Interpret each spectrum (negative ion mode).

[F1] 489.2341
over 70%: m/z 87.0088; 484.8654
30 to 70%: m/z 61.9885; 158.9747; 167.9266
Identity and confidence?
Ion formula probably C23H37O11-. This scan alone may not settle the call. Much of the strong signal is not assigned to this ion. The spectrum may be mixed. RT 29.3 min. Collision energy 30.

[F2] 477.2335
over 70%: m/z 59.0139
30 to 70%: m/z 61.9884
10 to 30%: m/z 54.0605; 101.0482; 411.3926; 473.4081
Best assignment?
Ion formula probably C22H37O11-. This scan alone may not settle the call. Much of the strong signal is not assigned to this ion. The spectrum may be mixed. RT 29.3 min. Collision energy 30.

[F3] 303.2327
over 70%: m/z 59.0140 [C2H3O2-]
30 to 70%: m/z 303.2325 [C20H31O2- precursor]
10 to 30%: m/z 73.0292 [C3H5O2-]; 99.0452 [C5H7O2-]; 168.0532; 184.9887
Identity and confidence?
C20H31O2-; most likely C20H32O2 as [M-H]-. No structure assigned. Estimated probability 0.74. The spectrum may be mixed. RT 29.3 min. Collision energy 30.

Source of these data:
Sample origin: Caenorhabditis elegans
MS platform: Thermo Orbitrap ID-X Tribrid
Sample metadata: genotype: wild type; time: day 1 adult; method: negative mode lipidomics, C18; material: whole worms (day 1 adults); medium: NGM plates with OP50, 51 mM NaCl; chromatography: Reversed phase; Thermo Accucore Vanquish C18+ UHPLC (100 x 2.1mm, 1.5um)
Data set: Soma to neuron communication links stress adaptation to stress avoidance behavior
